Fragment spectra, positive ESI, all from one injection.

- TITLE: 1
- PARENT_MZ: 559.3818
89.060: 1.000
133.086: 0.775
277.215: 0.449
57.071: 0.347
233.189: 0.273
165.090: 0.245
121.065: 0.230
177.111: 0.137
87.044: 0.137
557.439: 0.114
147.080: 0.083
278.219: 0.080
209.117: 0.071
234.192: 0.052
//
Small ions: 89.060 C4H9O2+, 87.044 C4H7O2+, 57.071 C4H9+. Elutes at 17.8 min.

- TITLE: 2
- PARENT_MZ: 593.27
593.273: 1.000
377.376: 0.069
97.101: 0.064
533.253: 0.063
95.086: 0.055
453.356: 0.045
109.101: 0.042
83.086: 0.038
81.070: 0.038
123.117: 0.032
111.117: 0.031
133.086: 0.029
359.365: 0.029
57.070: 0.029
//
Small ions: 123.117 C9H15+, 111.117 C8H15+, 109.101 C8H13+, 97.101 C7H13+, 95.086 C7H11+, 83.086 C6H11+, 81.070 C6H9+, 57.070 C4H9+. Elutes at 17.9 min.

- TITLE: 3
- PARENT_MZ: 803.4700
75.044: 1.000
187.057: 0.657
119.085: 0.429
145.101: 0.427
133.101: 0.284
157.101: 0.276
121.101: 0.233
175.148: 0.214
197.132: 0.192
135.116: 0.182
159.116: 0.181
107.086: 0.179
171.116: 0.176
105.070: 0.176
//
Small ions: 145.101 C11H13+, 133.101 C10H13+, 121.101 C9H13+, 119.085 C9H11+, 107.086 C8H11+, 105.070 C8H9+, 75.044 C3H7O2+. Elutes at 17.9 min.

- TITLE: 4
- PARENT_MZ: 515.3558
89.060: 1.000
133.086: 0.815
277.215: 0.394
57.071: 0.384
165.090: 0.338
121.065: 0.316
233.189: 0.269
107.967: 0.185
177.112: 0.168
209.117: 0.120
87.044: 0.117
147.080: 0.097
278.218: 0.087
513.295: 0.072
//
Small ions: 89.060 C4H9O2+, 87.044 C4H7O2+, 57.071 C4H9+. Elutes at 17.9 min.

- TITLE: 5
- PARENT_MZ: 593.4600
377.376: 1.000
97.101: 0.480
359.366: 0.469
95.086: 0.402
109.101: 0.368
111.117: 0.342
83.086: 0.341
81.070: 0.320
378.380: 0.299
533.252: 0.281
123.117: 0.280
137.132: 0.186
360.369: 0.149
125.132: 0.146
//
Small ions: 125.132 C9H17+, 123.117 C9H15+, 111.117 C8H15+, 109.101 C8H13+, 97.101 C7H13+, 95.086 C7H11+, 83.086 C6H11+, 81.070 C6H9+. Elutes at 17.9 min.

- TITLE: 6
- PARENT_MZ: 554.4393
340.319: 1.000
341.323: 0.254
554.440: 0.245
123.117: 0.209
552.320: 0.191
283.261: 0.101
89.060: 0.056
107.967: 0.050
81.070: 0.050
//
Small ions: 123.117 C9H15+, 89.060 C4H9O2+. Elutes at 17.9 min.

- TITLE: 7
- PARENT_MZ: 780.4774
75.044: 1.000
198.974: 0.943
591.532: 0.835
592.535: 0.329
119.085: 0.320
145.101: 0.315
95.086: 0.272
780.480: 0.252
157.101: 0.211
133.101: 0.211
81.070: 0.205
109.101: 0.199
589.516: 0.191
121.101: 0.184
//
Small ions: 157.101 C12H13+, 121.101 C9H13+, 119.085 C9H11+, 109.101 C8H13+, 95.086 C7H11+, 81.070 C6H9+, 75.044 C3H7O2+. Elutes at 18.0 min.

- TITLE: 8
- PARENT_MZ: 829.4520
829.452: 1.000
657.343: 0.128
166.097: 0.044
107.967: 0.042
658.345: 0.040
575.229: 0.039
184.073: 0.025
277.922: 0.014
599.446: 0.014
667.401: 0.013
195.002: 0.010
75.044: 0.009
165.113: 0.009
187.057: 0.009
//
Small ions: 75.044 C3H7O2+. Elutes at 18.0 min.

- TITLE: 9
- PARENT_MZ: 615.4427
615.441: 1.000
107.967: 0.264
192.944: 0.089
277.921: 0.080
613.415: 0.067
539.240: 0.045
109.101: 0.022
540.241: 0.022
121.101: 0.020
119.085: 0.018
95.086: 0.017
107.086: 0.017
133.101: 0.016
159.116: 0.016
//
Small ions: 133.101 C10H13+, 121.101 C9H13+, 119.085 C9H11+, 109.101 C8H13+, 107.086 C8H11+, 95.086 C7H11+. Elutes at 18.0 min.

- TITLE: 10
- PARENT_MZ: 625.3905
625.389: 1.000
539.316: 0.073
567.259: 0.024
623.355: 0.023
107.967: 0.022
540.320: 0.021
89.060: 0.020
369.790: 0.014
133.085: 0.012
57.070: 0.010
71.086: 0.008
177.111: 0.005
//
Small ions: 89.060 C4H9O2+, 71.086 C5H11+, 57.070 C4H9+. Elutes at 18.0 min.

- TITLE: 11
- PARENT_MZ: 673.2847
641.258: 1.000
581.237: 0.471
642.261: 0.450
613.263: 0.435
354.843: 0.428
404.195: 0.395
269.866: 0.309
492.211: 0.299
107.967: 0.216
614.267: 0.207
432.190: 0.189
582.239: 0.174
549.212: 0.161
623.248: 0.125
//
No annotation. Elutes at 18.1 min.

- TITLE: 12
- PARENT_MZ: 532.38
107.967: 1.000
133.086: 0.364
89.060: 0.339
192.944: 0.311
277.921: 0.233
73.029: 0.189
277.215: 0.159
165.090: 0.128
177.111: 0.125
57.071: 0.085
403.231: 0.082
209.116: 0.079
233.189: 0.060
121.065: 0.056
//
Small ions: 89.060 C4H9O2+, 73.029 C3H5O2+, 57.071 C4H9+. Elutes at 18.1 min.

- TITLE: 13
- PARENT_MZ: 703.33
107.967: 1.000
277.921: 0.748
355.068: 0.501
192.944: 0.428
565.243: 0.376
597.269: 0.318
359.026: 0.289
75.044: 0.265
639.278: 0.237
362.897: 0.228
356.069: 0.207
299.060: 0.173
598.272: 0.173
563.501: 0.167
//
Small ions: 75.044 C3H7O2+. Elutes at 18.1 min.

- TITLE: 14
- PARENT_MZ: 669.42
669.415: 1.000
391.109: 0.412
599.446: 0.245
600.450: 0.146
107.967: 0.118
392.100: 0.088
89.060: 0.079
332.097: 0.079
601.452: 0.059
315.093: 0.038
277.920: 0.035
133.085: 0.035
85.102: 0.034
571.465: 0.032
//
Small ions: 89.060 C4H9O2+, 85.102 C6H13+. Elutes at 18.1 min.

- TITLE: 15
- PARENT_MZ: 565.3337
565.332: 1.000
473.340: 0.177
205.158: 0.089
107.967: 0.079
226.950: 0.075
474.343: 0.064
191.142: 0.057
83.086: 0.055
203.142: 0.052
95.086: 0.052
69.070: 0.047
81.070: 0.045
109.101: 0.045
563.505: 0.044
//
Small ions: 109.101 C8H13+, 95.086 C7H11+, 83.086 C6H11+, 81.070 C6H9+, 69.070 C5H9+. Elutes at 18.2 min.

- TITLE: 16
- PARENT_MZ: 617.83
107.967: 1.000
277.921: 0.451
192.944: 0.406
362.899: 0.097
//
Reads as inorganic or metal-containing ion. Elutes at 18.4 min.

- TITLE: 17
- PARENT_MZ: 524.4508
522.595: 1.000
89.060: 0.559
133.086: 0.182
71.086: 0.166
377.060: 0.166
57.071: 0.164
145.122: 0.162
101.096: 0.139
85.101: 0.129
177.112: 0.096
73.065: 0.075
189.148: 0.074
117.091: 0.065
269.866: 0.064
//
Small ions: 101.096 C6H13O+, 89.060 C4H9O2+, 85.101 C6H13+, 73.065 C4H9O+, 71.086 C5H11+, 57.071 C4H9+. Elutes at 18.5 min.

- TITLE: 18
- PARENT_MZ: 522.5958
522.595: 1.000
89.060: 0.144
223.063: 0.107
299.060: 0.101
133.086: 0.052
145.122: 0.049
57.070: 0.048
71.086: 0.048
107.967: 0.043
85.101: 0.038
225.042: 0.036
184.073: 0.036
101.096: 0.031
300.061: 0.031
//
Small ions: 89.060 C4H9O2+, 85.101 C6H13+, 71.086 C5H11+, 57.070 C4H9+. Elutes at 18.5 min.

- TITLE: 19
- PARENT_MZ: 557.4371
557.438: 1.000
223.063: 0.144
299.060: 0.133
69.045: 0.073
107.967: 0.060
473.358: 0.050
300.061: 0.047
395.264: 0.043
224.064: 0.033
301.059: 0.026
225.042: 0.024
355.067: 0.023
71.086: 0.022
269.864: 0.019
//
Small ions: 71.086 C5H11+, 69.045 C3H5N2+. Elutes at 18.5 min.

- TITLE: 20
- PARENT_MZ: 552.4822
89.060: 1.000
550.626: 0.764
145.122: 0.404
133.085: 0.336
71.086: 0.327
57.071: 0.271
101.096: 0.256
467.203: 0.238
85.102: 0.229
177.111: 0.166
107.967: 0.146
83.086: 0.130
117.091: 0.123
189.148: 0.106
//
Small ions: 89.060 C4H9O2+, 85.102 C6H13+, 83.086 C6H11+, 71.086 C5H11+, 57.071 C4H9+. Elutes at 18.5 min.

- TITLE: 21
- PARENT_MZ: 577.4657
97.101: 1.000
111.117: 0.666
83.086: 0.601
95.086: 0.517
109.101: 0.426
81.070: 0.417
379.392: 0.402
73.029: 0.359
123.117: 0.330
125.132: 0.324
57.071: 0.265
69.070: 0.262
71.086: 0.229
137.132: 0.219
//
Small ions: 125.132 C9H17+, 123.117 C9H15+, 111.117 C8H15+, 109.101 C8H13+, 97.101 C7H13+, 95.086 C7H11+, 83.086 C6H11+, 81.070 C6H9+, 73.029 C3H5O2+, 71.086 C5H11+, 69.070 C5H9+, 57.071 C4H9+. Elutes at 18.5 min.

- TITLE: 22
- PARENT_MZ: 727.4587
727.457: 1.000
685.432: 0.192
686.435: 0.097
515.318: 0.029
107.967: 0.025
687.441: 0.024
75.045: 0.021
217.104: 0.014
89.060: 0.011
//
Small ions: 89.060 C4H9O2+, 75.045 C3H7O2+. Elutes at 18.8 min.

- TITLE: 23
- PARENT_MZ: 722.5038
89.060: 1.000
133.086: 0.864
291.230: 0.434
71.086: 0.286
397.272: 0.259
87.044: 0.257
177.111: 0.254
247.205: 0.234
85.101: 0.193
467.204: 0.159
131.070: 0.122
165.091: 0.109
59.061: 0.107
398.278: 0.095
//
Small ions: 89.060 C4H9O2+, 87.044 C4H7O2+, 85.101 C6H13+, 71.086 C5H11+, 59.061 C2H7N2+. Elutes at 18.8 min.

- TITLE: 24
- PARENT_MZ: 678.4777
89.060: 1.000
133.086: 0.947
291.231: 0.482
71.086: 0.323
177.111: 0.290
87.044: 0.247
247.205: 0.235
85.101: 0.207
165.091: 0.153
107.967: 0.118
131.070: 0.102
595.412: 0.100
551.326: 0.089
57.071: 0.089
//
Small ions: 89.060 C4H9O2+, 87.044 C4H7O2+, 85.101 C6H13+, 71.086 C5H11+, 57.071 C4H9+. Elutes at 18.8 min.

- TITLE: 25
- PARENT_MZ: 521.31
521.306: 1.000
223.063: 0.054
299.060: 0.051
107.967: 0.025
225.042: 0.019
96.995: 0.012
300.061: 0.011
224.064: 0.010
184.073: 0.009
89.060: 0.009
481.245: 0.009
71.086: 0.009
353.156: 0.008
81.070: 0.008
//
Small ions: 89.060 C4H9O2+, 81.070 C6H9+, 71.086 C5H11+. Elutes at 18.9 min.

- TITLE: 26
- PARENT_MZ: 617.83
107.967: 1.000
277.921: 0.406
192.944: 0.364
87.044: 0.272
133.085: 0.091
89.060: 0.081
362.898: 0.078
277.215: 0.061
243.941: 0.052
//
Reads as inorganic or metal-containing ion. Elutes at 18.9 min.

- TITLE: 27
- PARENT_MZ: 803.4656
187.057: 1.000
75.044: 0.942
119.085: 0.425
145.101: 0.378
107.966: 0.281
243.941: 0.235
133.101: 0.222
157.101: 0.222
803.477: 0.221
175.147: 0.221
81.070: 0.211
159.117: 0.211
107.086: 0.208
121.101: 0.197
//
Small ions: 159.117 C12H15+, 157.101 C12H13+, 145.101 C11H13+, 133.101 C10H13+, 121.101 C9H13+, 119.085 C9H11+, 107.086 C8H11+, 81.070 C6H9+, 75.044 C3H7O2+. Elutes at 19.0 min.

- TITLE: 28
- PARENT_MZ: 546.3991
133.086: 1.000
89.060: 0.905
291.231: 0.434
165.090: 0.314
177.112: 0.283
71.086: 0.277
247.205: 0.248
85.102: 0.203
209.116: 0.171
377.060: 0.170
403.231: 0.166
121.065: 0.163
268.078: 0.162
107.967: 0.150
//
Small ions: 89.060 C4H9O2+, 85.102 C6H13+, 71.086 C5H11+. Elutes at 19.0 min.

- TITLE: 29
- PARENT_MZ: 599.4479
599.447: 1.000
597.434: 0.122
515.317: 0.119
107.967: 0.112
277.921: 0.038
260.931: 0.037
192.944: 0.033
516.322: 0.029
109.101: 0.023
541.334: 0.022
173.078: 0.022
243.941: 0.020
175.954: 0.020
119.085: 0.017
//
Small ions: 119.085 C9H11+, 109.101 C8H13+. Elutes at 19.0 min.

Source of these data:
Organism: Nostoc punctiforme
Instrument: Q Exactive
Preparation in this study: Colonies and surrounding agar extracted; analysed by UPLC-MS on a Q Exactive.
Run details: extract: colony and surrounding agar; genotype: wild type; strain: ATCC 29133 (PCC 73102)
Dataset: Nostoc punctiforme ATCC 29133
